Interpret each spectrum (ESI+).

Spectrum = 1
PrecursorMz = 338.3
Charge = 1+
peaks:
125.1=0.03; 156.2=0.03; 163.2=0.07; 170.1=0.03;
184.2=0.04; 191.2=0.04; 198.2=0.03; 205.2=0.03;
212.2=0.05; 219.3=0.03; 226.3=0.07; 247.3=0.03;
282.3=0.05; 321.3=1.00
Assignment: Ion formula C22H44NO+; adduct and structure open. This scan alone may not settle the call. It comes off at 41.7 min. CE 35.

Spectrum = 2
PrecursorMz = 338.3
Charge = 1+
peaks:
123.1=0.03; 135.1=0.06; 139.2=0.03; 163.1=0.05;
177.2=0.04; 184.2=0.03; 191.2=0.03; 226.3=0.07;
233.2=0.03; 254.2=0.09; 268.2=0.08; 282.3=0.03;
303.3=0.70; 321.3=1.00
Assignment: Ion formula C22H44NO+; adduct and structure open. This scan alone may not settle the call. It comes off at 41.6 min. CE 35.

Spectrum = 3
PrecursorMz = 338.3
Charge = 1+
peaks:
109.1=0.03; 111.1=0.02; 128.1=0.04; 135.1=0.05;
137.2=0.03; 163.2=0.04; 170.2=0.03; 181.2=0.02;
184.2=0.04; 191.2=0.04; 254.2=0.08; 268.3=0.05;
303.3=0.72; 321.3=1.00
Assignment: Ion formula C22H44NO+; adduct and structure open. This scan alone may not settle the call. It comes off at 42.0 min. CE 35.

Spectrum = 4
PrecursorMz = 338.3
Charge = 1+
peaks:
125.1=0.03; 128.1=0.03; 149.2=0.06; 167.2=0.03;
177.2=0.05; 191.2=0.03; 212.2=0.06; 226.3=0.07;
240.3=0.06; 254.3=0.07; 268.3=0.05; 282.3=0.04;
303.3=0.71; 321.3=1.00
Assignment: Ion formula C22H44NO+; adduct and structure open. This scan alone may not settle the call. It comes off at 41.8 min. CE 35.

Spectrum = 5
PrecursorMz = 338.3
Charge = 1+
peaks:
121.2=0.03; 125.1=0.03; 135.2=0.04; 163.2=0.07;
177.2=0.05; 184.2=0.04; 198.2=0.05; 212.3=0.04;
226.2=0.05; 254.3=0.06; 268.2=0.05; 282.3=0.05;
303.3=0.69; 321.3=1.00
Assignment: Ion formula C22H44NO+; adduct and structure open. This scan alone may not settle the call. It comes off at 41.8 min. CE 35.

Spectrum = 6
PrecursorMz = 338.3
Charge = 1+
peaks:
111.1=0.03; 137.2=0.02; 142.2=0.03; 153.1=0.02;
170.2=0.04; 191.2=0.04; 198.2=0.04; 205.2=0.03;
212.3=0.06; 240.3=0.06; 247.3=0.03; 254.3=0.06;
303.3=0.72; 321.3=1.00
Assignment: Ion formula C22H44NO+; adduct and structure open. This scan alone may not settle the call. It comes off at 41.3 min. CE 35.

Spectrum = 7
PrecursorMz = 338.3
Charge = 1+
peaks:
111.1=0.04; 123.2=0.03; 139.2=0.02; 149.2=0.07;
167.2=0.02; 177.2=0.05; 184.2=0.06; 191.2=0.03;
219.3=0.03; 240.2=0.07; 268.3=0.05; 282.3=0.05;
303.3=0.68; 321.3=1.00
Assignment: Ion formula C22H44NO+; adduct and structure open. This scan alone may not settle the call. It comes off at 41.7 min. CE 35.

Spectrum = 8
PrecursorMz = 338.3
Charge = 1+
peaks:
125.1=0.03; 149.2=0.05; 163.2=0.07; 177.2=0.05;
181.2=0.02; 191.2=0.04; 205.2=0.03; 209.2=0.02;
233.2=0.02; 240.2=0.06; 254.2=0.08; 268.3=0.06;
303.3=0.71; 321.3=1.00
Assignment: Ion formula C22H44NO+; adduct and structure open. This scan alone may not settle the call. It comes off at 41.9 min. CE 35.

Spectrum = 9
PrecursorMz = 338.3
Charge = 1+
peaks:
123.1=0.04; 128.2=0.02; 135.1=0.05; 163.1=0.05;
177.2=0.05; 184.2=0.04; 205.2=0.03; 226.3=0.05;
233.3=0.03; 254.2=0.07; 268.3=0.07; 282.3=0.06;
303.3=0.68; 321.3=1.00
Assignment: Ion formula C22H44NO+; adduct and structure open. This scan alone may not settle the call. It comes off at 41.8 min. CE 35.

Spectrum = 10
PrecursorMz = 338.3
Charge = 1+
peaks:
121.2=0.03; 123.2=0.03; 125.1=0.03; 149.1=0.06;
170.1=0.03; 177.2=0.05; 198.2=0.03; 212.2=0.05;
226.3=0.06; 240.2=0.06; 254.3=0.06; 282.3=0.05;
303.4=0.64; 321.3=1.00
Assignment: Ion formula C22H44NO+; adduct and structure open. This scan alone may not settle the call. It comes off at 41.2 min. CE 35.

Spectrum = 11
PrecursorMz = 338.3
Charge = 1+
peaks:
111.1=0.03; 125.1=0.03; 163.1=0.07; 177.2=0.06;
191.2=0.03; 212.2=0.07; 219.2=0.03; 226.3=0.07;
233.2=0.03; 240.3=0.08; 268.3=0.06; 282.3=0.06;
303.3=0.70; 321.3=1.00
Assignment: Ion formula C22H44NO+; adduct and structure open. This scan alone may not settle the call. It comes off at 41.2 min. CE 35.

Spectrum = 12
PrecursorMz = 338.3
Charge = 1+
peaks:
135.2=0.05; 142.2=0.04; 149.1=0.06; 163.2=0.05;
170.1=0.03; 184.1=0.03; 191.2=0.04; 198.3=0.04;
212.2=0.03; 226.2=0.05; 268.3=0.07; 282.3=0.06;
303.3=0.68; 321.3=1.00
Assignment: Ion formula C22H44NO+; adduct and structure open. This scan alone may not settle the call. It comes off at 41.1 min. CE 35.

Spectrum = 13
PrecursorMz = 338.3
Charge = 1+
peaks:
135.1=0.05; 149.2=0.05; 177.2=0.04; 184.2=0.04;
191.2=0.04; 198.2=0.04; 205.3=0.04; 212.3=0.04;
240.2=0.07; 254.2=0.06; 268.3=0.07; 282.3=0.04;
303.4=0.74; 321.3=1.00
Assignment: Ion formula C22H44NO+; adduct and structure open. This scan alone may not settle the call. It comes off at 41.8 min. CE 35.

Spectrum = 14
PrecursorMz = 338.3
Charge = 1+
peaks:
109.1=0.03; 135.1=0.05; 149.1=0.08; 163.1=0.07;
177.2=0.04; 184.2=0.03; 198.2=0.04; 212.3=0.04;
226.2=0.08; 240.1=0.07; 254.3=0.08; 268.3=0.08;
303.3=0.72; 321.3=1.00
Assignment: Ion formula C22H44NO+; adduct and structure open. This scan alone may not settle the call. It comes off at 41.7 min. CE 35.

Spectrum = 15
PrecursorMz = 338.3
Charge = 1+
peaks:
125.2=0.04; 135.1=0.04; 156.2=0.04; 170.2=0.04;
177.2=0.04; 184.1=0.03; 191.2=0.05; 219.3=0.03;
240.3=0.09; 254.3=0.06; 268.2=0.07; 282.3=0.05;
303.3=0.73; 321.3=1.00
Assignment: Ion formula C22H44NO+; adduct and structure open. This scan alone may not settle the call. It comes off at 41.5 min. CE 35.

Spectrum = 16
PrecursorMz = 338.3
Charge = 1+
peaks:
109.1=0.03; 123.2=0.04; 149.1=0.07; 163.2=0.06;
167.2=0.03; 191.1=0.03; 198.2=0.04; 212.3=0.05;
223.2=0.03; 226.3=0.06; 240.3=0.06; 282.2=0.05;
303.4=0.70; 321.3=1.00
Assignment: Ion formula C22H44NO+; adduct and structure open. This scan alone may not settle the call. It comes off at 41.4 min. CE 35.

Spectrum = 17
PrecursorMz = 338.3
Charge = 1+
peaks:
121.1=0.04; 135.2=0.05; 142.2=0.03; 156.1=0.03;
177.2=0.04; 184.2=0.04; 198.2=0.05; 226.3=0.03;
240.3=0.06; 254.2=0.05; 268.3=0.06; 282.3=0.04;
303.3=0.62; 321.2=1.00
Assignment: Ion formula C22H44NO+; adduct and structure open. This scan alone may not settle the call. It comes off at 41.2 min. CE 35.

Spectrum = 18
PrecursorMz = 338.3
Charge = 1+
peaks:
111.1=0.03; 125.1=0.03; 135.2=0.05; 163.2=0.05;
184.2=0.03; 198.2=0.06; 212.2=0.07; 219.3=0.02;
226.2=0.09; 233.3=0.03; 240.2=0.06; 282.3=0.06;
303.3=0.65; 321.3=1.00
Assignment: Ion formula probably C22H44NO+. This scan alone may not settle the call. It comes off at 41.3 min. CE 35.

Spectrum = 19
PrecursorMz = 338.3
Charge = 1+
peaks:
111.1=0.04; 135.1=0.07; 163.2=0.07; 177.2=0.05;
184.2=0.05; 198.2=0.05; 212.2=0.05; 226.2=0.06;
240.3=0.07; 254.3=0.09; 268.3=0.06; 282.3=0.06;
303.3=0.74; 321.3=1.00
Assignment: Ion formula C22H44NO+; adduct and structure open. This scan alone may not settle the call. It comes off at 41.6 min. CE 35.

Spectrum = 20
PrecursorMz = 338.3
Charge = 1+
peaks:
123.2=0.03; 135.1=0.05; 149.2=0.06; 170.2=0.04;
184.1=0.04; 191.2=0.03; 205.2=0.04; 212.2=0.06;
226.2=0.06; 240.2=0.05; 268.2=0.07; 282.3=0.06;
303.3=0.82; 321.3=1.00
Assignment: Ion formula probably C22H44NO+. It comes off at 41.4 min. CE 35.

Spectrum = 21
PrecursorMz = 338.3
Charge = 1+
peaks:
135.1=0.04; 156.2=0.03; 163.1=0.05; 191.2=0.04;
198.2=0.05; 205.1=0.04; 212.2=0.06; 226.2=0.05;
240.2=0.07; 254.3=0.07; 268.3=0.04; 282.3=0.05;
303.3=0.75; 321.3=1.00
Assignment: Ion formula C22H44NO+; adduct and structure open. This scan alone may not settle the call. It comes off at 41.6 min. CE 35.

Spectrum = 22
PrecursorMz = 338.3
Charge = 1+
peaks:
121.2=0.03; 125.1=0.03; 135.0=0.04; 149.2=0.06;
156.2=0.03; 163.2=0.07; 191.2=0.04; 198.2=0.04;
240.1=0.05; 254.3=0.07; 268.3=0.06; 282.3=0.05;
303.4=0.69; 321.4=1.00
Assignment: Ion formula C22H44NO+; adduct and structure open. This scan alone may not settle the call. It comes off at 41.3 min. CE 35.

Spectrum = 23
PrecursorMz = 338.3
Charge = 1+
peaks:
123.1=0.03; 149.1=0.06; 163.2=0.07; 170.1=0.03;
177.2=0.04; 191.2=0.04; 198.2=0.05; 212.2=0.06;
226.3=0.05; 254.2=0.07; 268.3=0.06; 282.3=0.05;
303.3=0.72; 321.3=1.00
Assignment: Ion formula C22H44NO+; adduct and structure open. This scan alone may not settle the call. It comes off at 41.5 min. CE 35.

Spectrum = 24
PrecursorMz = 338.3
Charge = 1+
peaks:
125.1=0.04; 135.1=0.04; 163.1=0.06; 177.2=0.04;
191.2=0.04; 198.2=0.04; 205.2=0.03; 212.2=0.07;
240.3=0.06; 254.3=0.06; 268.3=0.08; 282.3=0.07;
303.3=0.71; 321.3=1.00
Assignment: Ion formula C22H44NO+; adduct and structure open. This scan alone may not settle the call. It comes off at 41.6 min. CE 35.

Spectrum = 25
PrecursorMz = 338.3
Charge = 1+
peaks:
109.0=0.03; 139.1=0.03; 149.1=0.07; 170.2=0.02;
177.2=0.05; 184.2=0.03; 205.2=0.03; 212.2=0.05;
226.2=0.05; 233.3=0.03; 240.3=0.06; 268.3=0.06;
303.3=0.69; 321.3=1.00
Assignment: Ion formula C22H44NO+; adduct and structure open. This scan alone may not settle the call. It comes off at 41.2 min. CE 35.

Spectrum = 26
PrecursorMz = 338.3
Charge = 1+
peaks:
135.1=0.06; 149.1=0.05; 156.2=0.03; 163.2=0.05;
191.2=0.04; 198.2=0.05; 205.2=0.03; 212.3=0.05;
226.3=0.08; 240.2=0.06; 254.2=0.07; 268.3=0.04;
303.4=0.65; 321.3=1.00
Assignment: Likely formula C22H43NO ([M+H]+, ion C22H44NO+). This scan alone may not settle the call. It comes off at 41.3 min. CE 35.

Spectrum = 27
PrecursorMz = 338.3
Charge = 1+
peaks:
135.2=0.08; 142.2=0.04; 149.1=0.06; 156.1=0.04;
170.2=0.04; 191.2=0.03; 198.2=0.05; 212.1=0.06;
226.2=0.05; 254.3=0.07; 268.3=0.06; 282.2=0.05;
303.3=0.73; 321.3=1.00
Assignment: Ion formula C22H44NO+; adduct and structure open. This scan alone may not settle the call. It comes off at 41.9 min. CE 35.

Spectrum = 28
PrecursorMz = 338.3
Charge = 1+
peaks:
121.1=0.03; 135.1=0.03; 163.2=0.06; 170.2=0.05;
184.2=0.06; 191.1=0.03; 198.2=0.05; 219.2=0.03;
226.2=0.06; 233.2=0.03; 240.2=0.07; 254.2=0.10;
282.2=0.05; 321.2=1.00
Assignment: Ion formula C22H44NO+; adduct and structure open. This scan alone may not settle the call. It comes off at 41.9 min. CE 35.

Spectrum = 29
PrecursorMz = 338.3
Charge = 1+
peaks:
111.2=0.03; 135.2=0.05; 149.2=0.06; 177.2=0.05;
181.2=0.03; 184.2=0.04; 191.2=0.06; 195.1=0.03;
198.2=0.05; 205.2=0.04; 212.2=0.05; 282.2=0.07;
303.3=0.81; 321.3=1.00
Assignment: Ion formula C22H44NO+; adduct and structure open. This scan alone may not settle the call. It comes off at 42.0 min. CE 35.

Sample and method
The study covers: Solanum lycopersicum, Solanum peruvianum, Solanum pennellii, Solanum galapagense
Mass spectrometer: LTQ-FT (Thermo Fisher Scientific)
Sample: tissue: fruit; organism: Solanum galapagense; cultivar: LA1408
Project: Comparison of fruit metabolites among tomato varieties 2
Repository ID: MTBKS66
